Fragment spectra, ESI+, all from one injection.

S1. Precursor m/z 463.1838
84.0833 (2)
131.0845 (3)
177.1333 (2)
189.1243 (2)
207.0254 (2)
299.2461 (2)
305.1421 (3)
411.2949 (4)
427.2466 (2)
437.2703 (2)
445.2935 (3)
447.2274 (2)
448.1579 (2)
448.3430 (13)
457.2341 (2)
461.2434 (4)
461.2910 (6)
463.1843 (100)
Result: The ion is C24H28N2NaO6+. This ion alone may not settle the call. It comes off at 3.4 min.

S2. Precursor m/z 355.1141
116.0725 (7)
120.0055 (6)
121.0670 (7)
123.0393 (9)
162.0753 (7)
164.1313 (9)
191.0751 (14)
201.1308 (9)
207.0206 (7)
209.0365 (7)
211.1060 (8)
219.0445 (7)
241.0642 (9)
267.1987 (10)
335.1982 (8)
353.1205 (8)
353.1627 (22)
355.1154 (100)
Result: Tentative composition C18H20NaO6+. This ion alone may not settle the call. It comes off at 2.7 min.

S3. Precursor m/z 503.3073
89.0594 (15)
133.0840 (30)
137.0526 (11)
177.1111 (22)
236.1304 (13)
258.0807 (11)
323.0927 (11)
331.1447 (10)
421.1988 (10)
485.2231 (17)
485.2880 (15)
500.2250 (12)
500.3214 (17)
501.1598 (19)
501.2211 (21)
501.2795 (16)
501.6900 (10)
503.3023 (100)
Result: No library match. No formula scored well. Low-mass fragments fit 89.0594 C4H9O2+. It comes off at 2.4 min.

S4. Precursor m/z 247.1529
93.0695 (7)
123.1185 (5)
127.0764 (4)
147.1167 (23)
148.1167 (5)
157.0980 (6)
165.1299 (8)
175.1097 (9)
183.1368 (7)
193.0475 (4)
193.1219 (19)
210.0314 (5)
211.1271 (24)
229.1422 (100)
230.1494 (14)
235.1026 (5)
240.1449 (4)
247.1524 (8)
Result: Tentative composition C12H23O5+. This scan alone may not settle the call. (p = 0.77). It comes off at 2.9 min.
Peak assignments: 247.1524: C12H23O5+ (precursor) | 229.1422: C12H21O4+ (loss of H2O) | 193.1219: C12H17O2+ (loss of 3 H2O) | 183.1368: C11H19O2+ (loss of CH2O2 + H2O) | 147.1167: C11H15+ | 93.0695: C7H9+

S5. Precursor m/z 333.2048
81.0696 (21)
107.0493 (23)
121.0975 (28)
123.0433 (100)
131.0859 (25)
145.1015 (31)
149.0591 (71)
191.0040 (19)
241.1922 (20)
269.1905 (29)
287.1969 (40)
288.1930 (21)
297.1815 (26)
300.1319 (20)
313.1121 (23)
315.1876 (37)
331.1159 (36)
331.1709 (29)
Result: The ion is C20H29O4+. It comes off at 2.8 min.

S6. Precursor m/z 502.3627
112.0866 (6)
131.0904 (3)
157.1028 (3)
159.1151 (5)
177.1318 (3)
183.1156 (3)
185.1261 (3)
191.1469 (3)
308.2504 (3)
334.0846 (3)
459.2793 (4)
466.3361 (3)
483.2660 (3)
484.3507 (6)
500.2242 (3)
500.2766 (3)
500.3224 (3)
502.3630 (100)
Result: Tentative composition C29H48N3O4+. It comes off at 3.5 min.

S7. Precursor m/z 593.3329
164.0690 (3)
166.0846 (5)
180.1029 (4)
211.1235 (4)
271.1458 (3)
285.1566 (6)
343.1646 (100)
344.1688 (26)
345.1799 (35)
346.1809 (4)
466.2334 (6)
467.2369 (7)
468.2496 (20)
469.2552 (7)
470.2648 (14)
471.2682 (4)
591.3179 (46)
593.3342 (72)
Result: Likely formula C33H44N4O6 ([M+H]+, ion C33H45N4O6+). (p = 0.85). It comes off at 3.6 min.
Peak assignments: 593.3342: C33H45N4O6+ (precursor) | 345.1799: C19H25N2O4+ | 343.1646: C19H23N2O4+
Chance of each structure for C33H44N4O6 [M+H]+: CCC1=C(C)C(=O)NC1CC1=NC(=Cc2[nH]c(CC3NC(=O)C(CC)C3C)c(C)c2CCC(=O)O)C(CCC(=O)O)=C1C (in silico) (0.12) | CCC=C(C)C(Cc1[nH]c(C=C2N=C(CC3NC(=O)C(C)=C3CC)C(C)=C2CCC(=O)O)c(CCC(=O)O)c1C)NC=O (0.04) | other (0.84)

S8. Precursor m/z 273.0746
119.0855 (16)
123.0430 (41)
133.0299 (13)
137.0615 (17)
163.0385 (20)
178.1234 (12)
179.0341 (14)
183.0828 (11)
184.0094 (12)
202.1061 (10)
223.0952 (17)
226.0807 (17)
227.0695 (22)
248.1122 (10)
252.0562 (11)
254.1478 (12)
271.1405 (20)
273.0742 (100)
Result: The ion is C15H13O5+. It comes off at 2.8 min.

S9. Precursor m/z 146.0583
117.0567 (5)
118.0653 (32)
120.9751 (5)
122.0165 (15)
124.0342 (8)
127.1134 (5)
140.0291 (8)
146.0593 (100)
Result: The ion is C9H8NO+. It comes off at 2.5 min.

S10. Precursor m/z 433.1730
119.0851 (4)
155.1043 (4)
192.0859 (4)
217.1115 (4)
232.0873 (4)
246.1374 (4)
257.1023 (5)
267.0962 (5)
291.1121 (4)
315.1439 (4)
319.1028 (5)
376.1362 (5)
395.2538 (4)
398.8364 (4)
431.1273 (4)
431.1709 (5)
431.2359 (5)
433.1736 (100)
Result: The ion is C23H26N2NaO5+. This ion alone may not settle the call. It comes off at 3.3 min.

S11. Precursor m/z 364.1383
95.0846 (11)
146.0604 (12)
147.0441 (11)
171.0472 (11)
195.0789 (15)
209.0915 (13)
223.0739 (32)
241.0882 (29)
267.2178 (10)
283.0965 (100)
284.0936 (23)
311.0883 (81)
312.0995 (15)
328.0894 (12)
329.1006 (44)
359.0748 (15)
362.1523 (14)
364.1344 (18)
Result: Tentative composition C18H22NO7+. (p = 0.85). It comes off at 2.7 min.
Peak assignments: 364.1344: C18H22NO7+ (precursor) | 329.1006: C18H17O6+ (loss of H2O + NH3) | 312.0995: C18H16O5+• | 283.0965: C17H15O4+ (loss of CH7NO3) | 223.0739: C15H11O2+ | 195.0789: C14H11O+ | 147.0441: C9H7O2+ | 95.0846: C7H11+

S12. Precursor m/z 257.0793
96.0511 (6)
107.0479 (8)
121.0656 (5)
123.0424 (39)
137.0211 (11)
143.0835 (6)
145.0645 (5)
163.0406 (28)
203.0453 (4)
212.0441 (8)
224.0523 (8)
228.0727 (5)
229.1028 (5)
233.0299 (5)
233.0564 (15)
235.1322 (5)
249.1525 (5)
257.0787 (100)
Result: Tentative composition C15H13O4+. This scan alone may not settle the call. It comes off at 3.2 min.

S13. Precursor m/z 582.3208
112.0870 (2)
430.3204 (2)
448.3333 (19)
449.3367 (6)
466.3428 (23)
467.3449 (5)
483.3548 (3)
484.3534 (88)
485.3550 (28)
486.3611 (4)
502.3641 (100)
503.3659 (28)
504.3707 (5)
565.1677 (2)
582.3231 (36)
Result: Likely formula C29H47N3O7S ([M+H]+, ion C29H48N3O7S+). (p = 0.76). It comes off at 3.8 min.
Peak assignments: 582.3231: C29H48N3O7S+ (precursor) | 502.3641: C29H48N3O4+ (loss of SO3) | 484.3534: C29H46N3O3+ (loss of H2O4S) | 466.3428: C26H48N3O2S+ | 448.3333: C26H46N3OS+

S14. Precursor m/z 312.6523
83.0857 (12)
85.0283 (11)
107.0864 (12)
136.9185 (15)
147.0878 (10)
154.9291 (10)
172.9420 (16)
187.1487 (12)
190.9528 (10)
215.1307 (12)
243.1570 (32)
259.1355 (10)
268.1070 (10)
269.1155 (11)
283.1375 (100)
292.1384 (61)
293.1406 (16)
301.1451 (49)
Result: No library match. No formula scored well. Low-mass fragments fit 85.0283 C4H5O2+, 83.0857 C6H11+. It comes off at 3.8 min.

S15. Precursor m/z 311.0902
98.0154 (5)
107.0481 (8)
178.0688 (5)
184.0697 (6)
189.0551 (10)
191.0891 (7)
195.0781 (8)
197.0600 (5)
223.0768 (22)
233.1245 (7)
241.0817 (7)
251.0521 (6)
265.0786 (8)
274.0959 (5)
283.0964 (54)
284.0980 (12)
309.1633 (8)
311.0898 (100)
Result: Tentative composition C18H15O5+. It comes off at 2.7 min.

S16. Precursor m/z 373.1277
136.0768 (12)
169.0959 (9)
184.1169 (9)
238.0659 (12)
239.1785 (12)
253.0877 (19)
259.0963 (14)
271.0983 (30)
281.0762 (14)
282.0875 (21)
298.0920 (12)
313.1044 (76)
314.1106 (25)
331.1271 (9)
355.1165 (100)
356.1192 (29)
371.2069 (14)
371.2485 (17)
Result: Tentative composition C20H21O7+. (p = 0.84). It comes off at 3.2 min.
Peak assignments: 355.1165: C20H19O6+ (loss of H2O) | 313.1044: C18H17O5+ (loss of C2H4O2) | 282.0875: C17H14O4+• | 259.0963: C15H15O4+

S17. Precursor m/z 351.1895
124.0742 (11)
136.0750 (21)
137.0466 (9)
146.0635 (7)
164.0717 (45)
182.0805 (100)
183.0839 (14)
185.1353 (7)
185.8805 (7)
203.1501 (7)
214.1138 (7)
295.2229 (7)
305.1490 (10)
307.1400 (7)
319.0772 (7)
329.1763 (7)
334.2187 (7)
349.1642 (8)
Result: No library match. No formula scored well. Low-mass fragments fit 136.0750 C8H10NO+. It comes off at 3.1 min.

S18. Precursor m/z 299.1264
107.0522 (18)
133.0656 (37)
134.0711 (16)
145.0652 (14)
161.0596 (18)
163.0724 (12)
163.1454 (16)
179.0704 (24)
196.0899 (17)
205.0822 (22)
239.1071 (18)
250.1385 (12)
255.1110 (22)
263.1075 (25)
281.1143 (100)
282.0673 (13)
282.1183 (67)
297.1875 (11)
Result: Tentative composition C18H19O4+. It comes off at 2.8 min.

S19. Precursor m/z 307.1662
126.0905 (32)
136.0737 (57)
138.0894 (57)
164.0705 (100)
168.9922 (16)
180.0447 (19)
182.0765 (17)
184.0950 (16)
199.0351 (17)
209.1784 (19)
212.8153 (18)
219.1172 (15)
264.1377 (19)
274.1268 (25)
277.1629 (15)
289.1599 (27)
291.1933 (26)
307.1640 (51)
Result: Tentative composition C16H23N2O4+. This scan alone may not settle the call. It comes off at 2.6 min.

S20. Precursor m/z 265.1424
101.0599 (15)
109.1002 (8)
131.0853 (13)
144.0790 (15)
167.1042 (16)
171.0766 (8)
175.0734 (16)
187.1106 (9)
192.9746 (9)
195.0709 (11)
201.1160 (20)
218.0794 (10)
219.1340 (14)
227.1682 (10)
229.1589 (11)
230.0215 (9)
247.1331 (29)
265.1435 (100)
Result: The ion is C15H21O4+. It comes off at 2.6 min.

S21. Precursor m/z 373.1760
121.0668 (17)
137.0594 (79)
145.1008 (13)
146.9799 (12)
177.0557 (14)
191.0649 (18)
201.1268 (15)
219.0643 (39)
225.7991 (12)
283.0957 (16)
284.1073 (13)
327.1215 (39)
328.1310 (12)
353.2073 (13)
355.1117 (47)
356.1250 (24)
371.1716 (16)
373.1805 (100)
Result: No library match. No formula scored well. Low-mass fragments fit 145.1008 C11H13+. It comes off at 3.1 min.

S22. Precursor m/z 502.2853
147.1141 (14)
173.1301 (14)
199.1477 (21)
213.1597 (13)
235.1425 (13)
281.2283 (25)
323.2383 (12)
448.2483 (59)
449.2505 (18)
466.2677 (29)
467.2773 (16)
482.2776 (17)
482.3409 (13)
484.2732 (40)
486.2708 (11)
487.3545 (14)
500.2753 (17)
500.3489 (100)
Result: Tentative composition C25H44NO7S+. This scan alone may not settle the call. It comes off at 3.7 min.

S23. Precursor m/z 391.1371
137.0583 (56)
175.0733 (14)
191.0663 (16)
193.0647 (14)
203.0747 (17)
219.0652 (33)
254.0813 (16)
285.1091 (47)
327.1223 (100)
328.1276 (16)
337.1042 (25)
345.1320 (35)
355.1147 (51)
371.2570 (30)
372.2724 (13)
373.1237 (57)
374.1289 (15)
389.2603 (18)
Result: The ion is C20H23O8+. It comes off at 3.1 min.

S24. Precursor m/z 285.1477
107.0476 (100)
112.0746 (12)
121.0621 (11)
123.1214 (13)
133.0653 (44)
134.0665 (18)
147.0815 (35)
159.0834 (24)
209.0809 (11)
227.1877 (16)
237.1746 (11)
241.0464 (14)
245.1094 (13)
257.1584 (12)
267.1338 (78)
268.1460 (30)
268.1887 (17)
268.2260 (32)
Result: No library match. No formula scored well. It comes off at 3.4 min.

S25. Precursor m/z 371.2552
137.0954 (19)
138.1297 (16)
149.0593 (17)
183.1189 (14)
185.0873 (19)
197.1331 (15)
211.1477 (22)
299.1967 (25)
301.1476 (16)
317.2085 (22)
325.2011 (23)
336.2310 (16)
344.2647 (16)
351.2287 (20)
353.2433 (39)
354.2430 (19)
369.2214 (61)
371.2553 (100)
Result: The ion is C24H35O3+. May be an in-source fragment. Some main peaks are unassigned, so the spectrum may be mixed. It comes off at 3.3 min.

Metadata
Sample origin: Mus musculus
Mass spectrometer: Bruker impact HD (Q-TOF)
Study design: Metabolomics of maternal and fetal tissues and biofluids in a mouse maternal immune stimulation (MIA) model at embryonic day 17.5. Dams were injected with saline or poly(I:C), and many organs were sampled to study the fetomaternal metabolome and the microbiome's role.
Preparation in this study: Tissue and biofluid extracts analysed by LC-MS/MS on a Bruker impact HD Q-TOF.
Run details: treatment: saline (vehicle control); time: embryonic day 17.5; material: feces
Dataset: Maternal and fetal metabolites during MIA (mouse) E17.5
Keywords: Microbiome, pregnancy, fetomaternal
